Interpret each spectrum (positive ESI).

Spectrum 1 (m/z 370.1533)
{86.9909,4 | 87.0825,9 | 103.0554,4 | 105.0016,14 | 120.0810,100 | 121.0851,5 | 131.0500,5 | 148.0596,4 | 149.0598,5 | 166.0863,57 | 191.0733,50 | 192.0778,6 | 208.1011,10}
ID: Ion C14H28NO8S+, likely [M+H]+ of C14H27NO8S; structure open. This scan alone may not settle the call. Confidence 0.76. Retention time: 0.5 min.
Peaks:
- 120.0810 C8H10N+
- 148.0596 C5H10NO4+
- 149.0598 C9H9O2+
- 166.0863 C9H12NO2+
- 191.0733 C8H15O3S+

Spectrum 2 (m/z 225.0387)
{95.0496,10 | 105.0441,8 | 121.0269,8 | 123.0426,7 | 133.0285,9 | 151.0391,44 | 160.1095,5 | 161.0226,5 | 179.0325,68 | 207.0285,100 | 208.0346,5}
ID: Tentative composition C10H9O6+. This spectrum alone may not be enough to confirm it. Confidence 0.62. Retention time: 0.8 min.
Peaks:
- 95.0496 C6H7O+
- 133.0285 C8H5O2+ (loss of C2H4O4)
- 151.0391 C8H7O3+ (loss of C2H2O3)
- 161.0226 C9H5O3+ (loss of CH2O2 + H2O)
- 207.0285 C10H7O5+ (loss of H2O)

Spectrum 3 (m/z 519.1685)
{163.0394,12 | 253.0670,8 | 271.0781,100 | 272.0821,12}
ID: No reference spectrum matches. No confident formula. Retention time: 1.9 min.

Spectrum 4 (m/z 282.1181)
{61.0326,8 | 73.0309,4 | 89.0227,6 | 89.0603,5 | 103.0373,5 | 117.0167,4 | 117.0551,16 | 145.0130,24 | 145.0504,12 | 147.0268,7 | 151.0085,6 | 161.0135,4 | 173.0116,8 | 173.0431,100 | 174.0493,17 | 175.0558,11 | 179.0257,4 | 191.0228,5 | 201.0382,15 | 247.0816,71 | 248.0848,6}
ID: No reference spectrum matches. No confident formula. Mass differences fit H2O + NH3 to 247.0816. Fragments with one fitting formula: 117.0551 C5H9O3+, 89.0603 C4H9O2+, 89.0227 C3H5O3+. Retention time: 3.2 min.

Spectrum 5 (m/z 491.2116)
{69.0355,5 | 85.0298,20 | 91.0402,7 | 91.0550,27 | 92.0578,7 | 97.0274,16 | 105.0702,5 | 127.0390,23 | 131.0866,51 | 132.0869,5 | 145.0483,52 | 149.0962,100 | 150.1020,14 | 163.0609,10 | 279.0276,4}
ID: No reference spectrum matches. No confident formula. Fragments with one fitting formula: 149.0962 C10H13O+, 127.0390 C6H7O3+, 105.0702 C8H9+. Retention time: 3.3 min.

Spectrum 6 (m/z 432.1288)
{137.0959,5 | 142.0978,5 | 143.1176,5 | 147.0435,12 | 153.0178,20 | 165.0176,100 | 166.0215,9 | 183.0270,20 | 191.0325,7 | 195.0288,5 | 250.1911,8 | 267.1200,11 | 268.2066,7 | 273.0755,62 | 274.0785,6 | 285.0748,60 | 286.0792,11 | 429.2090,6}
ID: Tentative composition C21H22NO9+. This scan alone may not settle the call. Confidence 0.83. Retention time: 3.7 min.
Peaks:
- 137.0959 C9H13O+
- 147.0435 C9H7O2+
- 153.0178 C7H5O4+
- 165.0176 C8H5O4+
- 195.0288 C9H7O5+
- 273.0755 C15H13O5+
- 285.0748 C16H13O5+

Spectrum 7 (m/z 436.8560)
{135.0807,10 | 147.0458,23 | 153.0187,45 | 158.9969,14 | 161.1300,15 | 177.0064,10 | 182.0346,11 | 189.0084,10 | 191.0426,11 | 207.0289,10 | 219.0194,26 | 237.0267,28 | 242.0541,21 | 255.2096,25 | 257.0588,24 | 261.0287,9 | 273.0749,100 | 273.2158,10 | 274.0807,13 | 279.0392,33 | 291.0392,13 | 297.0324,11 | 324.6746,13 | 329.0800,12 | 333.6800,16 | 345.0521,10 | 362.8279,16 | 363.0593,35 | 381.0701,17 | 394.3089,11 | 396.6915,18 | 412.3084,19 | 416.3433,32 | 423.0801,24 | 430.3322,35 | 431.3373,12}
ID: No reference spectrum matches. No confident formula. Fragments with one fitting formula: 135.0807 C9H11O+. Retention time: 4.1 min.

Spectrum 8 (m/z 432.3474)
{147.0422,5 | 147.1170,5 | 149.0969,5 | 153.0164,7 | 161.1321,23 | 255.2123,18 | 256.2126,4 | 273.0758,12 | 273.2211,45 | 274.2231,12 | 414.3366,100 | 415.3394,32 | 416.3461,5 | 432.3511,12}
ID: Ion C27H46NO3+, likely [M+H]+ of C27H45NO3; structure open. Class: Steroids and steroid derivatives. This scan alone may not settle the call. Confidence 0.92. Retention time: 4.2 min.
Peaks:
- 147.1170 C11H15+
- 161.1321 C12H17+
- 273.2211 C19H29O+
- 414.3366 C27H44NO2+ (loss of H2O)
- 432.3511 precursor
Possible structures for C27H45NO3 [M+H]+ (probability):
- CC1CNC2(OC3CC4C5CCC6CC(O)CCC6(C)C5CCC4(C)C3C2C)C(O)C1, p=16%
- Peimine, CC1CCC2N(C1)CC1C3CC4C(CC(O)C5CC(O)CCC54C)C3CCC1C2(C)O, p=8%
- CC1CNC2C(C)C3C(CC4C5CCC6CC(O)CCC6(C)C5CCC43C)OC2(O)C1, p=8%
- CC1CNC2(CC1O)OC1CC3C4CCC5CC(O)CCC5(C)C4CCC3(C)C1C2C, p=4%
- something else, p=64%

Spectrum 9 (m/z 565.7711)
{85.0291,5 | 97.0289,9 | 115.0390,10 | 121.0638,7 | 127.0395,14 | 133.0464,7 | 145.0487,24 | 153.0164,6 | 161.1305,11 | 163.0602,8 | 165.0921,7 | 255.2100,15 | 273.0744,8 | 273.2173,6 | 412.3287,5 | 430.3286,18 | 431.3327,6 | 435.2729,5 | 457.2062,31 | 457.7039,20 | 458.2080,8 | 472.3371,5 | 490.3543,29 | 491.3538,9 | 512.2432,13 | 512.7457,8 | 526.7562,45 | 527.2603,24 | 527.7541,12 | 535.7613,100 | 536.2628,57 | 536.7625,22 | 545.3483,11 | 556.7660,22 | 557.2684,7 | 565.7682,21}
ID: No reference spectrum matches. No confident formula. Mass differences fit CH2O to 535.7613. Fragments with one fitting formula: 127.0395 C6H7O3+, 115.0390 C5H7O3+, 97.0289 C5H5O2+, 85.0291 C4H5O2+. Retention time: 4.2 min.

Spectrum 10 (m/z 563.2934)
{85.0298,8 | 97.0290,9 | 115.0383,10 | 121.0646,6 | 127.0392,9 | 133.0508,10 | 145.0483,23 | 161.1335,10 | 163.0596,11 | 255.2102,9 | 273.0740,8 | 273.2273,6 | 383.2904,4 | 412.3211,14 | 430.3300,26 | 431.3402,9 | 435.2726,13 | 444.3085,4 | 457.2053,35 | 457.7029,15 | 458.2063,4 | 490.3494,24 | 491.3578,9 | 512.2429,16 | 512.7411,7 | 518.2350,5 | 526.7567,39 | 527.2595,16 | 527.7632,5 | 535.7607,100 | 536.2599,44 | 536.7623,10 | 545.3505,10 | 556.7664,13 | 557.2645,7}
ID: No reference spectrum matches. No confident formula. Fragments with one fitting formula: 127.0392 C6H7O3+, 121.0646 C8H9O+, 115.0383 C5H7O3+, 97.0290 C5H5O2+. Retention time: 4.2 min.

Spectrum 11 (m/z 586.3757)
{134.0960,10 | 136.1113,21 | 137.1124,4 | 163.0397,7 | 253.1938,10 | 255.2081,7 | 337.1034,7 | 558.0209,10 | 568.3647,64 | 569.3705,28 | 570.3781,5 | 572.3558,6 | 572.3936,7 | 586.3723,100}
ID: Ion C34H52NO7+, likely [M+H]+ of C34H51NO7; structure open. Confidence 0.75. Retention time: 4.3 min.
Peaks:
- 134.0960 C9H12N+
- 136.1113 C9H14N+
- 163.0397 C9H7O3+
- 253.1938 C19H25+
- 568.3647 C34H50NO6+ (loss of H2O)
- 572.3558 C33H50NO7+ (loss of CH2)
- 586.3723 precursor

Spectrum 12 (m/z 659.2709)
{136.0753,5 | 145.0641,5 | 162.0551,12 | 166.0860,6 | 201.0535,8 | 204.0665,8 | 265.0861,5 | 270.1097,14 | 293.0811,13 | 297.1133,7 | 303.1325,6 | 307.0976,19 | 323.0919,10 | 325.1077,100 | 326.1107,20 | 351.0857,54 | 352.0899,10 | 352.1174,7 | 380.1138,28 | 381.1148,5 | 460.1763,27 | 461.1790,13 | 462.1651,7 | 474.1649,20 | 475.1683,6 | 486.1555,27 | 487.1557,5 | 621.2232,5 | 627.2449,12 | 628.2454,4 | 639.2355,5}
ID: Ion C35H39N4O9+, likely [M+H]+ of C35H38N4O9; structure open. Class: Tetrapyrroles and derivatives. This scan alone may not settle the call. Confidence 0.84. Retention time: 4.5 min.
Peaks:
- 136.0753 C8H10NO+
- 145.0641 C10H9O+
- 162.0551 C9H8NO2+
- 166.0860 C9H12NO2+
- 201.0535 C12H9O3+
- 265.0861 C17H13O3+
- 303.1325 C16H19N2O4+
- 352.1174 C20H18NO5+
- 380.1138 C21H18NO6+
- 460.1763 C27H26NO6+
- 462.1651 C25H24N3O6+
- 474.1649 C26H24N3O6+
- 486.1555 C28H24NO7+
- 487.1557 C32H23O5+
- 627.2449 C34H35N4O8+ (loss of CH4O)
Possible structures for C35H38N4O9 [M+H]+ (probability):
- COC(=O)C1C(=O)c2c([nH]c(Cc3[nH]c(C=O)c(C)c3CCO)c2C)C1c1[nH]c(C=C2NC(=O)C(C3CO3)=C2C)c(C)c1CCC(=O)O (in silico), p=11%
- something else, p=89%

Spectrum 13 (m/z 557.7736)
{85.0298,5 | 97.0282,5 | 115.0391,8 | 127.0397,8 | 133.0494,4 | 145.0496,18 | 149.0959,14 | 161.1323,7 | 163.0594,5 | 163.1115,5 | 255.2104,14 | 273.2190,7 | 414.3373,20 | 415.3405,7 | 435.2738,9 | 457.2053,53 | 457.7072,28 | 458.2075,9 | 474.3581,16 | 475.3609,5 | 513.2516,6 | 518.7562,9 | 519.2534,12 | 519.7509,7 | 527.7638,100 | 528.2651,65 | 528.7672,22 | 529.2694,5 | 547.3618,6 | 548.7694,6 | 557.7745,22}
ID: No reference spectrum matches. No confident formula. Mass differences fit CH2O to 527.7638. Fragments with one fitting formula: 163.1115 C11H15O+, 161.1323 C12H17+, 149.0959 C10H13O+, 115.0391 C5H7O3+. Retention time: 4.5 min.

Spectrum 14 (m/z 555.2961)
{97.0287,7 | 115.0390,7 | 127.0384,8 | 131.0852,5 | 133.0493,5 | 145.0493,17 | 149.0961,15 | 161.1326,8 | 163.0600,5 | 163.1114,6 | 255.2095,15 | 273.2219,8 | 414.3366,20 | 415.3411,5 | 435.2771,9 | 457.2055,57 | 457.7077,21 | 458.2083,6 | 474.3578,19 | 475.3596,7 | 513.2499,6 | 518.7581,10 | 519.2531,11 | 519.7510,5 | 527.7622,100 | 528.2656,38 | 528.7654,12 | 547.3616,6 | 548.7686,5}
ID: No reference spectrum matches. No confident formula. Fragments with one fitting formula: 161.1326 C12H17+, 149.0961 C10H13O+, 115.0390 C5H7O3+, 97.0287 C5H5O2+. Retention time: 4.5 min.

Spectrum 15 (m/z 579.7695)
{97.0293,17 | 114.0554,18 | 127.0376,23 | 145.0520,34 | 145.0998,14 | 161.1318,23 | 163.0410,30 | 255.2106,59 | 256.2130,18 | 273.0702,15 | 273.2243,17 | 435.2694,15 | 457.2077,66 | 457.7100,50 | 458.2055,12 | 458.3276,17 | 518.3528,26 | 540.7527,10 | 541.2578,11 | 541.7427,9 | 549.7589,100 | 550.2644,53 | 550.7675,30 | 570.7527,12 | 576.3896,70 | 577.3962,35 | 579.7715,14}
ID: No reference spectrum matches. No confident formula. Mass differences fit CH2O to 549.7589. Fragments with one fitting formula: 161.1318 C12H17+, 114.0554 C5H8NO2+. Retention time: 4.6 min.

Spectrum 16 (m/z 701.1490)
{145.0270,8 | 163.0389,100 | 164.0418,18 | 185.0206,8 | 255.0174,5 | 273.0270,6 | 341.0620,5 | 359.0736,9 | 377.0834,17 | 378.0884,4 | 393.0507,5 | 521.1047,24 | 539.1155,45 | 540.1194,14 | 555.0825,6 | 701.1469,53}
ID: Tentatively 3,4,5-tricaffeoylquinic acid, O=C(C=Cc1ccc(O)c(O)c1)OC1CC(O)(C(=O)O)CC(OC(=O)C=Cc2ccc(O)c(O)c2)C1OC(=O)C=Cc1ccc(O)c(O)c1 (C34H30O15, [M+Na]+). Confidence 0.52. Retention time: 4.6 min.
Peaks:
- 163.0389 C9H7O3+
- 185.0206 C9H6NaO3+
- 341.0620 C16H14NaO7+
- 359.0736 C16H16NaO8+
- 377.0834 C16H18NaO9+
- 701.1469 precursor
Possible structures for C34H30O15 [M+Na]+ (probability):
- 3,4,5-tricaffeoylquinic acid, O=C(C=Cc1ccc(O)c(O)c1)OC1CC(O)(C(=O)O)CC(OC(=O)C=Cc2ccc(O)c(O)c2)C1OC(=O)C=Cc1ccc(O)c(O)c1, p=52%
- 1,3,5-Tricaffeoylquinic acid, O=C(C=Cc1ccc(O)c(O)c1)OC1CC(OC(=O)C=Cc2ccc(O)c(O)c2)(C(=O)O)CC(OC(=O)C=Cc2ccc(O)c(O)c2)C1O, p=11%
- O=C(C=Cc1ccc(O)c(O)c1)OC1CC(OC(=O)C=Cc2ccc(O)c(O)c2)(C(=O)O)CC(O)C1OC(=O)C=Cc1ccc(O)c(O)c1, p=5%
- O=C(C=Cc1ccc(O)c(O)c1)OC1CCC(O)(C(=O)O)C(OC(=O)C=Cc2ccc(O)c(O)c2)C1OC(=O)C=Cc1ccc(O)c(O)c1, p=5%
- something else, p=27%

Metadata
Source given for the study: food metagenome
Acquired on: maXis
Setting: solid material, frozen
Extract: ethanol-water (19:1)
Food category: food_source_plant
Method: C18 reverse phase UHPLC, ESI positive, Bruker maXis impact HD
Material: Tomatoes_raw
Dataset: GFOP - Food - Beverage - Data set 1
